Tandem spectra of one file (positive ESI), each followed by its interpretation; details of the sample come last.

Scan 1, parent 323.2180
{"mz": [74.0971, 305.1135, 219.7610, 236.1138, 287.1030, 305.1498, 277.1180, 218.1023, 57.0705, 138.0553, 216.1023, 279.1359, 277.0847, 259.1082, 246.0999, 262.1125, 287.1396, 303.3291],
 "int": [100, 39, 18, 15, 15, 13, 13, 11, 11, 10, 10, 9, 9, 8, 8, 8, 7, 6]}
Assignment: Fragments with one fitting formula: 74.0971 C4H12N+, 57.0705 C4H9+. No confident formula. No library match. RT 1.0 min.

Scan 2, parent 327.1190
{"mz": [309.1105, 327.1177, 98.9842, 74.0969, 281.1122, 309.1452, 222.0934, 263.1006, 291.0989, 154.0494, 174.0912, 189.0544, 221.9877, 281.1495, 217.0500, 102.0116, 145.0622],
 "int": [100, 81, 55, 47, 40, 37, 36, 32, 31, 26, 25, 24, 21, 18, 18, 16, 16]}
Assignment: Ion formula C14H19N2O7+; adduct and structure open. A better scan would help confirm this. RT 1.0 min.

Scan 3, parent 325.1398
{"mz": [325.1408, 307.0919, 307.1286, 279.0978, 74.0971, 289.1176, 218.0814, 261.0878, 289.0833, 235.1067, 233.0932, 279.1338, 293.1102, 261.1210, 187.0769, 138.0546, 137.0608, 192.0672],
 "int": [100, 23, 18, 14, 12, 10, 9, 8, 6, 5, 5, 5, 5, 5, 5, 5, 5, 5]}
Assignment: Tentative composition C15H21N2O6+. RT 1.0 min.

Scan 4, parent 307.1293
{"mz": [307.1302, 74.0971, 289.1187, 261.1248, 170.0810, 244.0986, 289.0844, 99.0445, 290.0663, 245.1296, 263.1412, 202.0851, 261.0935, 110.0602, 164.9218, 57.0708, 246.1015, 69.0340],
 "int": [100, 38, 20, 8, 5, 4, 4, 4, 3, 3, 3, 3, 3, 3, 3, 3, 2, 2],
 "label": ["C15H19N2O5+ precursor", "C4H12N+", "C15H17N2O4+ (loss of H2O)", "C14H17N2O3+ (loss of CH2O2)", "C8H12NO3+ (loss of C7H7NO2)", "C14H14NO3+ (loss of CH5NO2)", "", "C5H7O2+", "", "C14H17N2O2+ (loss of CH2O3)", "", "", "", "C6H8NO+ (loss of C9H11NO4)", "", "C4H9+", "", "C4H5O+"]}
Assignment: Tentative composition C15H19N2O5+. A better scan would help confirm this. RT 1.0 min.
Structure candidates for C15H18N2O5 [M+H]+, most likely first: COc1ccc(CCN2C(=O)NC(CCC(=O)O)C2=O)cc1 (0.11); other (0.89)

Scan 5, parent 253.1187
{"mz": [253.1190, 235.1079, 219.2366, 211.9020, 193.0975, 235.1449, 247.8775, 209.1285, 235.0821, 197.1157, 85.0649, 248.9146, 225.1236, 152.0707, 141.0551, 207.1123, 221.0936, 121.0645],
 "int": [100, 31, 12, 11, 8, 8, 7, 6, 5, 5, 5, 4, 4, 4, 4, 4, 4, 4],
 "label": ["C12H17N2O4+ precursor", "C12H15N2O3+ (loss of H2O)", "", "", "C10H13N2O2+ (loss of C2H4O2)", "", "", "C11H17N2O2+ (loss of CO2)", "", "", "C5H9O+ (loss of C7H8N2O3)", "", "C11H17N2O3+ (loss of CO)", "C8H10NO2+ (loss of C4H7NO2)", "C7H9O3+ (loss of C5H8N2O)", "", "C11H13N2O3+ (loss of CH4O)", "C8H9O+ (loss of C4H8N2O3)"]}
Assignment: Ion formula C12H17N2O4+; adduct and structure open. A better scan would help confirm this. RT 1.0 min.

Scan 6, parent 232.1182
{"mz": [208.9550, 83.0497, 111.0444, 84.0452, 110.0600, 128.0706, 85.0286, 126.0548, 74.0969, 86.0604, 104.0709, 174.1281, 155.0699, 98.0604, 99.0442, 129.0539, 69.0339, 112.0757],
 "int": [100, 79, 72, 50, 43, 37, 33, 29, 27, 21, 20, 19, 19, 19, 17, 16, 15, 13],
 "label": ["", "C5H7O+ (loss of C5H11NO4)", "C6H7O2+ (loss of C4H11NO3)", "C4H6NO+ (loss of C6H12O4)", "C6H8NO+ (loss of C4H10O4)", "C6H10NO2+ (loss of C4H8O3)", "C4H5O2+ (loss of C6H13NO3)", "C6H8NO2+ (loss of C4H10O3)", "C4H12N+ (loss of C6H6O5)", "C4H8NO+ (loss of C6H10O4)", "C4H10NO2+ (loss of C6H8O3)", "", "C8H11O3+ (loss of C2H7NO2)", "C5H8NO+ (loss of C5H10O4)", "C5H7O2+ (loss of C5H11NO3)", "", "C4H5O+ (loss of C6H13NO4)", "C6H10NO+ (loss of C4H8O4)"]}
Assignment: Tentative composition C10H18NO5+. The call may need more than this one scan. RT 1.0 min.

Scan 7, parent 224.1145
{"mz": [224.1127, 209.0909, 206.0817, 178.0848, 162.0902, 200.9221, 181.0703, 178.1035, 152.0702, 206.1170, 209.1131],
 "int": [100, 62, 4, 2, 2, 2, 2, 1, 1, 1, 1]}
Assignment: No confident formula. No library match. RT 1.0 min.

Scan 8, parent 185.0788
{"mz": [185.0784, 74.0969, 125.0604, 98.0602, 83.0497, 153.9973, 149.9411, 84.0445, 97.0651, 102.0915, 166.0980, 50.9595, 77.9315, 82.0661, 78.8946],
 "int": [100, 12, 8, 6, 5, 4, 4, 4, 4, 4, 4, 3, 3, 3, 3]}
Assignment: No confident formula. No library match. RT 1.0 min.

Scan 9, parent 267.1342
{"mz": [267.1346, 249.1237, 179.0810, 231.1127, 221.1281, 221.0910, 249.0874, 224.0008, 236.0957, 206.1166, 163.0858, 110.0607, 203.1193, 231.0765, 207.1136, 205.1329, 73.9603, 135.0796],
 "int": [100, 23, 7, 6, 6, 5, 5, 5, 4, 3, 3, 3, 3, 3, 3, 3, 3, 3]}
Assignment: Ion C13H19N2O4+, likely [M+H]+ of C13H18N2O4; structure open. RT 1.1 min.

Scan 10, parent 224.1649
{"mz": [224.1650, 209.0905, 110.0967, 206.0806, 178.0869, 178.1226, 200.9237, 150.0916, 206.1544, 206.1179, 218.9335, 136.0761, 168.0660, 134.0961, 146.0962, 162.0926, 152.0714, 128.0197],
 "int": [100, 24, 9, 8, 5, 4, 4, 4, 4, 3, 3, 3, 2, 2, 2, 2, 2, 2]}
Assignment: Tentative composition C13H22NO2+. A better scan would help confirm this. RT 1.1 min.

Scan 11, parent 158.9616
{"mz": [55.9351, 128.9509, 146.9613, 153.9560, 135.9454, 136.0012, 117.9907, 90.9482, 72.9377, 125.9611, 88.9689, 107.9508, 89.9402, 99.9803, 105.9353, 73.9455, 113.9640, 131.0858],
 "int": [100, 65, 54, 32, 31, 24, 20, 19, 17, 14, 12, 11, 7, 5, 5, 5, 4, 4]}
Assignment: Reads as inorganic or metal-containing ion. RT 1.1 min.

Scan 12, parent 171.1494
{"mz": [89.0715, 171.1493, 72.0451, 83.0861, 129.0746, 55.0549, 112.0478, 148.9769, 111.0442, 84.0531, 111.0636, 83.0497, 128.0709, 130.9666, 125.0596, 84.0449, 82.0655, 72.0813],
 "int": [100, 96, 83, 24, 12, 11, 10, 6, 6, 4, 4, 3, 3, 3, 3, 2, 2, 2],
 "label": ["C3H9N2O+ (loss of C6H10)", "C9H19N2O+ precursor", "C3H6NO+ (loss of C6H13N)", "C6H11+ (loss of C3H8N2O)", "", "C4H7+ (loss of C5H12N2O)", "", "", "", "", "", "", "", "", "", "", "", ""]}
Assignment: Ion C9H19N2O+, likely [M+H]+ of C9H18N2O; structure open. RT 1.1 min.
Structure candidates for C9H18N2O [M+H]+, most likely first: 3-Cyclohexyl-1,1-dimethylurea, CN(C)C(=O)NC1CCCCC1 (0.14); other (0.86)

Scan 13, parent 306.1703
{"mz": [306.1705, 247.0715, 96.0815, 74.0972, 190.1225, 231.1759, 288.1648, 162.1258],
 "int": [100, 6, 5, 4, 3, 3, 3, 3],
 "label": ["C17H24NO4+ precursor", "", "C6H10N+", "C4H12N+", "C12H16NO+ (loss of C5H8O3)", "C16H23O+ (loss of CHNO3)", "", ""]}
Assignment: Tentative composition C17H24NO4+. RT 1.2 min.
Structure candidates for C17H23NO4 [M+H]+, most likely first: Anisodamine, CN1C2CC(OC(=O)C(CO)c3ccccc3)CC1C(O)C2 (0.20); Convolvamine, COc1ccc(C(=O)OC2CC3CCC(C2)N3C)cc1OC (0.04); other (0.76)

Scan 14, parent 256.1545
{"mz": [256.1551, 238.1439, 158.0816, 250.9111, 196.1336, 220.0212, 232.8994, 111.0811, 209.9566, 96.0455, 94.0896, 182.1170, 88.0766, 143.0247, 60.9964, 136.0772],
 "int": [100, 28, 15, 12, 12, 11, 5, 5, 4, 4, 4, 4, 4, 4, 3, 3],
 "label": ["C13H22NO4+ precursor", "C13H20NO3+ (loss of H2O)", "C7H12NO3+ (loss of C6H10O)", "", "C11H18NO2+ (loss of C2H4O2)", "", "", "C7H11O+ (loss of C6H11NO3)", "", "C5H6NO+ (loss of C8H16O3)", "", "", "C4H10NO+ (loss of C9H12O3)", "", "", ""]}
Assignment: Tentative composition C13H22NO4+. RT 1.2 min.

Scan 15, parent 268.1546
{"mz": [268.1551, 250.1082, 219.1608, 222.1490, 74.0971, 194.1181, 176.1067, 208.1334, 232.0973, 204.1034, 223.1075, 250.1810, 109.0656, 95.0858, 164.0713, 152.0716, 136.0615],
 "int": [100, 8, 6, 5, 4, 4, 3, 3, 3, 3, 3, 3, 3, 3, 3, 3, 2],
 "label": ["C14H22NO4+ precursor", "", "", "C13H20NO2+ (loss of CH2O2)", "C4H12N+ (loss of C10H10O4)", "C11H16NO2+ (loss of C3H6O2)", "C11H14NO+ (loss of C3H8O3)", "C12H18NO2+ (loss of C2H4O2)", "", "C12H14NO2+ (loss of C2H8O2)", "", "", "C7H9O+ (loss of C7H13NO3)", "C7H11+ (loss of C7H11NO4)", "C9H10NO2+ (loss of C5H12O2)", "C8H10NO2+ (loss of C6H12O2)", "C4H10NO4+ (loss of C10H12)"]}
Assignment: Ion C14H22NO4+, likely [M+H]+ of C14H21NO4; structure open. A better scan would help confirm this. RT 1.2 min.

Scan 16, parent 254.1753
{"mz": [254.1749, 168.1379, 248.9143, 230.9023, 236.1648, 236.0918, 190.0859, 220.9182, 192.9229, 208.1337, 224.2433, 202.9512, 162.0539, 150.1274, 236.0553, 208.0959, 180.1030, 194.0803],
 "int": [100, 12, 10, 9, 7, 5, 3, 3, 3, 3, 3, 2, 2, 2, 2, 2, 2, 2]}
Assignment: Tentative composition C14H24NO3+. A better scan would help confirm this. RT 1.2 min.

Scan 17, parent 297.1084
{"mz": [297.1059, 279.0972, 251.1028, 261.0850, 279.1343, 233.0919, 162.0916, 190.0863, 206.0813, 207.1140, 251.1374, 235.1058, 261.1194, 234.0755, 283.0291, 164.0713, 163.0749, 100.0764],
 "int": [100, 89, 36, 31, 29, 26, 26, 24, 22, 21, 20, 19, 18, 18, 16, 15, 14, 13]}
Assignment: Mass differences fit CH2O2 to 251.1028, CH2O2 + H2O to 233.0919. Fragments with one fitting formula: 162.0916 C10H12NO+, 100.0764 C5H10NO+. No confident formula. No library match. RT 1.2 min.

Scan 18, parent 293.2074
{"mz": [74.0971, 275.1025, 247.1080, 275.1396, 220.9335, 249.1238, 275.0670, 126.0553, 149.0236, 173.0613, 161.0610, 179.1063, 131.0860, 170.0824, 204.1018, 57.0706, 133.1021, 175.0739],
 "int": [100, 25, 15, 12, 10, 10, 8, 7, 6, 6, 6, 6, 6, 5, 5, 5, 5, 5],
 "label": ["C4H12N+", "", "", "", "", "", "", "C6H8NO2+ (loss of C7H21NO3)", "", "", "C10H9O2+ (loss of C3H20N2O3)", "C11H15O2+ (loss of C2H14N2O3)", "C10H11+ (loss of C3H18N2O5)", "", "", "C4H9+", "C10H13+ (loss of C3H16N2O5)", ""]}
Assignment: Tentative composition C13H29N2O5+. This ion alone may not settle the call. RT 1.2 min.

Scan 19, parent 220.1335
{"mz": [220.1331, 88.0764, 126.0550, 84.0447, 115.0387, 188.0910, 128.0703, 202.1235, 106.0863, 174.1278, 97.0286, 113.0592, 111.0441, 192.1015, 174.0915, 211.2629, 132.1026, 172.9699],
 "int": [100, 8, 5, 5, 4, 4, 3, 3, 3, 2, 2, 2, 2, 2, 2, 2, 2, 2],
 "label": ["C13H18NO2+ precursor", "C4H10NO+ (loss of C9H8O)", "C6H8NO2+ (loss of C7H10)", "C4H6NO+ (loss of C9H12O)", "", "", "C6H10NO2+ (loss of C7H8)", "C13H16NO+ (loss of H2O)", "C4H12NO2+ (loss of C9H6)", "C12H16N+ (loss of CH2O2)", "C5H5O2+ (loss of C8H13N)", "C6H9O2+ (loss of C7H9N)", "C6H7O2+ (loss of C7H11N)", "", "C11H12NO+ (loss of C2H6O)", "", "C6H14NO2+ (loss of C7H4)", ""]}
Assignment: Ion C13H18NO2+, likely [M+H]+ of C13H17NO2; structure open. RT 1.3 min.

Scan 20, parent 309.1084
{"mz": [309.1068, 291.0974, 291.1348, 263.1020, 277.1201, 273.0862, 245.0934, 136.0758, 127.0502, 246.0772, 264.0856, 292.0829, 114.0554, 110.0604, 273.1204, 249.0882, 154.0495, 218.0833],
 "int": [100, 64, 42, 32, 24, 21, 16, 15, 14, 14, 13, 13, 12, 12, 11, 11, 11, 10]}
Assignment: Tentative composition C14H17N2O6+. RT 1.3 min.

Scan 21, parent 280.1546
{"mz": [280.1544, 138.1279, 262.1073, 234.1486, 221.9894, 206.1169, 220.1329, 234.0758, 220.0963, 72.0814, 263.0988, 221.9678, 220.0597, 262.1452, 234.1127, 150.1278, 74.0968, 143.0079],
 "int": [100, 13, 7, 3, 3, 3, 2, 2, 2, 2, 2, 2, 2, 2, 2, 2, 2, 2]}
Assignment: Ion formula C15H22NO4+; adduct and structure open. RT 1.3 min.

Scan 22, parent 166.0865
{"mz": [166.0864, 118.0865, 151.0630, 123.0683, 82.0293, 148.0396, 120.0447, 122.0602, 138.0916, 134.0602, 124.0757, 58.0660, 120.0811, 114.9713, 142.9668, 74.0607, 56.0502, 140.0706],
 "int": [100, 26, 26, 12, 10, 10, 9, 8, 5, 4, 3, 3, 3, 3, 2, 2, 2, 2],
 "label": ["C9H12NO2+ precursor", "", "C8H9NO2+•", "C7H9NO+•", "C4H4NO+ (loss of C5H8O)", "", "C7H6NO+ (loss of C2H6O)", "C7H8NO+ (loss of C2H4O)", "C8H12NO+ (loss of CO)", "C8H8NO+ (loss of CH4O)", "C7H10NO+ (loss of C2H2O)", "C3H8N+ (loss of C6H4O2)", "C8H10N+ (loss of CH2O2)", "", "", "C3H8NO+ (loss of C6H4O)", "C3H6N+ (loss of C6H6O2)", "C7H10NO2+ (loss of C2H2)"]}
Assignment: Ion formula C9H12NO2+; adduct and structure open. RT 1.3 min.

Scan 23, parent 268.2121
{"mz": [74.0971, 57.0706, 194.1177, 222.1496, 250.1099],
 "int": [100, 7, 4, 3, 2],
 "label": ["", "C4H9+", "", "", ""]}
Assignment: Tentative composition C12H30NO5+. RT 1.3 min.

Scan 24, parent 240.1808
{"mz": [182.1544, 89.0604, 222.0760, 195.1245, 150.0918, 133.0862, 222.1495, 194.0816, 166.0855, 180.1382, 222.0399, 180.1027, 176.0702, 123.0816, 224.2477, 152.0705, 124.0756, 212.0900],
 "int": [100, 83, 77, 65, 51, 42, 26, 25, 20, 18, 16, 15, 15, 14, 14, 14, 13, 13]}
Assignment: Tentative composition C10H26NO5+. RT 1.3 min.

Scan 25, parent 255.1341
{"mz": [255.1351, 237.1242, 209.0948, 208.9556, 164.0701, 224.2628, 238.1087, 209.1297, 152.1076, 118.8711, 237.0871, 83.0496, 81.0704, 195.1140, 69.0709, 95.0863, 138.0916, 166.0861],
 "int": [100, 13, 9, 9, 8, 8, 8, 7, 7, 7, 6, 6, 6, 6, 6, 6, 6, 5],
 "label": ["C12H19N2O4+ precursor", "C12H17N2O3+ (loss of H2O)", "", "", "", "", "C12H16NO4+ (loss of NH3)", "C11H17N2O2+ (loss of CH2O2)", "C9H14NO+ (loss of C3H5NO3)", "", "", "C5H7O+ (loss of C7H12N2O3)", "C6H9+ (loss of C6H10N2O4)", "C10H15N2O2+ (loss of C2H4O2)", "C5H9+ (loss of C7H10N2O4)", "C7H11+ (loss of C5H8N2O4)", "C8H12NO+ (loss of C4H7NO3)", "C9H12NO2+ (loss of C3H7NO2)"]}
Assignment: Ion C12H19N2O4+, likely [M+H]+ of C12H18N2O4; structure open. RT 1.3 min.

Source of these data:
Source given for the study: environmental samples
Acquired on: Q Exactive HF
Preparation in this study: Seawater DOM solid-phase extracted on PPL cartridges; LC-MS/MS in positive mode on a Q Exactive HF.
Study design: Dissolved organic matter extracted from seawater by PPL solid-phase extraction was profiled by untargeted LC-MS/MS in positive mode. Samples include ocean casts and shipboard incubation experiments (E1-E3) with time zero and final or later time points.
Sample: method: LC-MS/MS positive mode, Q Exactive HF; extract: PPL solid-phase extraction; material: seawater dissolved organic matter; setting: incubation experiment E2
Dataset: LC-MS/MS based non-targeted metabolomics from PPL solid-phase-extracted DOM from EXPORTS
